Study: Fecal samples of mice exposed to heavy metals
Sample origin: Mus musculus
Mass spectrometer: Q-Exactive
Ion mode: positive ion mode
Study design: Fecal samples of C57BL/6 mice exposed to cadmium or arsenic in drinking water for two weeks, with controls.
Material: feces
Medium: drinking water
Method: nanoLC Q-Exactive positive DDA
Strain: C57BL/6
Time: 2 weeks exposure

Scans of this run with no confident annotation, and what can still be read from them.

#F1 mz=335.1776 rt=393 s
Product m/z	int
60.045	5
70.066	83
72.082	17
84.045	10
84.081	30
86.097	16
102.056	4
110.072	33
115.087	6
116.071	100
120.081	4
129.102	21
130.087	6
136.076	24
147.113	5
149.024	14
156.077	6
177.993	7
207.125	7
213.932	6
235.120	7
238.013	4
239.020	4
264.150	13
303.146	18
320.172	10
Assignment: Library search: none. No formula scored well. Fragments with one fitting formula: 147.113 C6H15N2O2+, 116.071 C5H10NO2+, 115.087 C5H11N2O+, 110.072 C5H8N3+, 86.097 C5H12N+, 84.081 C5H10N+, 84.045 C4H6NO+, 72.082 C4H10N+, 70.066 C4H8N+. Often a marker: 110.072 (histidine immonium), 86.097 (leucine or isoleucine immonium), 84.081 (lysine or pipecolate immonium); isomers are possible.

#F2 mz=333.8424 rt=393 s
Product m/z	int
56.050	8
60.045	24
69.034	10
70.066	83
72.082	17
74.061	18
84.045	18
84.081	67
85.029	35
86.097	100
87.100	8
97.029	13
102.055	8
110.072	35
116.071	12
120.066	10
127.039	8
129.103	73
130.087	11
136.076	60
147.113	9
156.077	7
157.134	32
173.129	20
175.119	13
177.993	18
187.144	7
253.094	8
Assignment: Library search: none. No formula scored well. Fragments with one fitting formula: 120.066 C4H10NO3+, 116.071 C5H10NO2+, 110.072 C5H8N3+, 102.055 C4H8NO2+, 97.029 C5H5O2+, 86.097 C5H12N+, 85.029 C4H5O2+, 84.081 C5H10N+, 84.045 C4H6NO+, 74.061 C3H8NO+, 72.082 C4H10N+, 70.066 C4H8N+, 69.034 C4H5O+, 60.045 C2H6NO+, 56.050 C3H6N+. Often a marker: 110.072 (histidine immonium), 86.097 (leucine or isoleucine immonium), 84.081 (lysine or pipecolate immonium); isomers are possible.

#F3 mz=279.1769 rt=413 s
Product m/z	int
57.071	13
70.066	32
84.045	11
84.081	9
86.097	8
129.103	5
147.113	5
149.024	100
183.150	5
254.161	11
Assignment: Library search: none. No formula scored well. Fragments with one fitting formula: 70.066 C4H8N+, 57.071 C4H9+. Often a marker: 70.066 (proline immonium); isomers are possible.
